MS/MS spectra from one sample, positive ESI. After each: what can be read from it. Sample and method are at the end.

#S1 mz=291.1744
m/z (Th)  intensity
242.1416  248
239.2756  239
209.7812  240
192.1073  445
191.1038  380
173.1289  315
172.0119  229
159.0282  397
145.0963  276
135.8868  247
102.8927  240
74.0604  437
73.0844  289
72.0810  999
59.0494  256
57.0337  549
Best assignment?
C12H24N3O5+; most likely C12H23N3O5 as [M+H]+. No structure assigned. The selected precursor is its M+1 isotope peak. RT 255 s. Energy setting: 35.

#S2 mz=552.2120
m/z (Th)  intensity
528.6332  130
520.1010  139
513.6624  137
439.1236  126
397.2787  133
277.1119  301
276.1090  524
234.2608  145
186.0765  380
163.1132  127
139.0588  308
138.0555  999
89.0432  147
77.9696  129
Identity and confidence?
The ion is C22H35N2O14+. The selected precursor is its M+1 isotope peak. RT 266 s. Energy setting: 35.

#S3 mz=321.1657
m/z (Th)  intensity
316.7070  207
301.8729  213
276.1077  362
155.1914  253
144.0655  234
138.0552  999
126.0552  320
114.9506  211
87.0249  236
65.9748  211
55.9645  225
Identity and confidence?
The ion is C13H25N2O7+. A better scan would help confirm this. RT 268 s. Energy setting: 35.

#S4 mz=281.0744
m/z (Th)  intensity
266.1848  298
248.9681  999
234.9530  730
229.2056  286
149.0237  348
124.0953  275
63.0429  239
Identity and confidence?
The ion is C10H14N2NaO6+. This ion alone may not settle the call. Much of the strong signal is not assigned to this ion. RT 271 s. Energy setting: 35.

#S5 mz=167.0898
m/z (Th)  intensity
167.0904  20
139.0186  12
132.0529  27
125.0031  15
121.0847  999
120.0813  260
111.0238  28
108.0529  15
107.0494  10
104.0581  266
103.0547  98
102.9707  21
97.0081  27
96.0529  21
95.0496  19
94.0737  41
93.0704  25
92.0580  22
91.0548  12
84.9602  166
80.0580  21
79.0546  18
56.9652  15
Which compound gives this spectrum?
The ion is C9H12NO2+. The selected precursor is its M+1 isotope peak. RT 272 s. Energy setting: 35.

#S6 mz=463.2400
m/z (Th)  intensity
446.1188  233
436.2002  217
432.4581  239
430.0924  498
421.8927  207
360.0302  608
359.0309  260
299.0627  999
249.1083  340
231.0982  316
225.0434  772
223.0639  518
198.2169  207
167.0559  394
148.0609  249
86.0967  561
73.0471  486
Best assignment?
C19H35N4O9+; most likely C19H34N4O9 as [M+H]+. No structure assigned. Much of the strong signal is not assigned to this ion. RT 280 s. Energy setting: 35.

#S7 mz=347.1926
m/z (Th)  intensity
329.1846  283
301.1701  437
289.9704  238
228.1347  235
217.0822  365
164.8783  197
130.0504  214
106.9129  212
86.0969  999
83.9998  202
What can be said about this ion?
Tentative composition C14H27N4O6+. RT 282 s. Energy setting: 35.
Peak assignments: 86.0969 C5H12N+; 130.0504 C5H8NO3+; 217.0822 C8H13N2O5+; 228.1347 C10H18N3O3+
Possible structures for C14H26N4O6 [M+H]+ (probability): Leu-Asn-Thr, CC(C)CC(N)C(=O)NC(CC(N)=O)C(=O)NC(C(=O)O)C(C)O 0.20; Ile-Asn-Thr, CCC(C)C(N)C(=O)NC(CC(N)=O)C(=O)NC(C(=O)O)C(C)O 0.07; not listed 0.73

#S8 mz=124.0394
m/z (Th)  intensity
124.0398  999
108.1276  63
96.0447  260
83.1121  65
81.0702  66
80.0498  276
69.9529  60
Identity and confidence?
[M+H]+ of C6H5NO2, probably nicotinic acid, O=C(O)c1cccnc1. Class: Pyridines and derivatives. RT 288 s. Energy setting: 35.
Peak assignments: 80.0498 C5H6N+ (loss of CO2); 96.0447 C5H6NO+ (loss of CO); 124.0398 C6H6NO2+ precursor
Possible structures for C6H5NO2 [M+H]+ (probability): nicotinic acid, O=C(O)c1cccnc1 0.72; Isonicotinic acid, O=C(O)c1ccncc1 0.07; 1,4-dihydrofuro[3,4-b]pyrrol-6-one, O=C1OCc2cc[nH]c21 0.03; not listed 0.18

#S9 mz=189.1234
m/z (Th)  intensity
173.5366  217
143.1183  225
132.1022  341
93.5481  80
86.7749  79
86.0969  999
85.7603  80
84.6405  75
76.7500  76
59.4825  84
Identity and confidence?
C8H17N2O3+; most likely C8H16N2O3 as [M+H]+. No structure assigned. RT 300 s. Energy setting: 35.
Peak assignments: 86.0969 C5H12N+; 132.1022 C6H14NO2+ (loss of C2H3NO); 143.1183 C7H15N2O+ (loss of CH2O2)
Possible structures for C8H16N2O3 [M+H]+ (probability): Gly-Ile, CCC(C)C(NC(=O)CN)C(=O)O 0.16; Gly-Leu, CC(C)CC(NC(=O)CN)C(=O)O 0.12; not listed 0.72

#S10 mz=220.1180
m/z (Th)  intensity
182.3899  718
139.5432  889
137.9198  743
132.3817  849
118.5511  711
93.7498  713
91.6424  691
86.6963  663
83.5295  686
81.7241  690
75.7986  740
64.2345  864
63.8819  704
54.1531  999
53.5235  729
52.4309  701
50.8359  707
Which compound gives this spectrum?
Tentative composition C9H18NO5+. A better scan would help confirm this. Much of the strong signal is not assigned to this ion. RT 302 s. Energy setting: 35.

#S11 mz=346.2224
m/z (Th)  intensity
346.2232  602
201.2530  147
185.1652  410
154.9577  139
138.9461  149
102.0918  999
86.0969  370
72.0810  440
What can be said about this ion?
Tentative composition C17H32NO6+. This spectrum alone may not be enough to confirm it. RT 310 s. Energy setting: 35.

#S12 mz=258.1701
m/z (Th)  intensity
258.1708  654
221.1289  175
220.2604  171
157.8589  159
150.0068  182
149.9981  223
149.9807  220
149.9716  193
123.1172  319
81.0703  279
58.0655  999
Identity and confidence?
Tentative composition C13H24NO4+. RT 318 s. Energy setting: 35.
Peak assignments: 58.0655 C3H8N+; 81.0703 C6H9+; 123.1172 C9H15+; 258.1708 C13H24NO4+ precursor
Possible structures for C13H23NO4 [M+H]+ (probability): 4-oxo-4-(2,2,6,6-tetramethylpiperidin-4-yl)oxybutanoic acid, CC1(C)CC(OC(=O)CCC(=O)O)CC(C)(C)N1 0.17; COC(=O)CC(=O)OC1CC(C)(C)NC(C)(C)C1 0.07; not listed 0.76

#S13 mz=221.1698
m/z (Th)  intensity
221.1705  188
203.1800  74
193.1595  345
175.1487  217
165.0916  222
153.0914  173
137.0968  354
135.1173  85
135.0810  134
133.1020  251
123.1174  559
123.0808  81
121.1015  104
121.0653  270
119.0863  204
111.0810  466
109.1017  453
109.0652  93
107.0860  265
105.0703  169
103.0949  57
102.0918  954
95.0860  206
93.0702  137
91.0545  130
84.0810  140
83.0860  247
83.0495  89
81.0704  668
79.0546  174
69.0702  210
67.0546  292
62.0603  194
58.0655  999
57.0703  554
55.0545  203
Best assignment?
Fragments with one fitting formula: 102.0918 C5H12NO+, 62.0603 C2H8NO+, 58.0655 C3H8N+, 57.0703 C4H9+. The spectrum may be mixed. RT 319 s. Energy setting: 35.

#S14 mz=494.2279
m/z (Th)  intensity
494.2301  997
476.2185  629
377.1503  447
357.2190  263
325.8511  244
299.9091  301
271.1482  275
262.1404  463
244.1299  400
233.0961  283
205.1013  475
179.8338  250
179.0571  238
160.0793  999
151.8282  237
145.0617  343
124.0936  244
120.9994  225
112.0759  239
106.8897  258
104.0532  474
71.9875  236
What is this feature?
Mass differences fit H2O to 476.2185. Fragments with one fitting formula: 145.0617 C5H9N2O3+, 112.0759 C6H10NO+. RT 330 s. Energy setting: 35.

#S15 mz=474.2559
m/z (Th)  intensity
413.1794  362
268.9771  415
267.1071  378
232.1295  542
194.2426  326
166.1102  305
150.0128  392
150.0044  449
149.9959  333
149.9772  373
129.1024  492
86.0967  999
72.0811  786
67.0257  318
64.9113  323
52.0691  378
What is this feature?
Tentative composition C20H36N5O8+. This spectrum alone may not be enough to confirm it. RT 355 s. Energy setting: 35.
Peak assignments: 72.0811 C4H10N+; 86.0967 C5H12N+; 129.1024 C6H13N2O+; 166.1102 C7H12N5+; 232.1295 C9H18N3O4+

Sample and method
Organism or sample type: Vibrio cholerae
MS platform: Thermo Fusion Orbitrap
Sample: method: rp pos; strain: N16961 background; material: bacterial cells; factor: mutanat; sample source: Bacterial origin
Dataset: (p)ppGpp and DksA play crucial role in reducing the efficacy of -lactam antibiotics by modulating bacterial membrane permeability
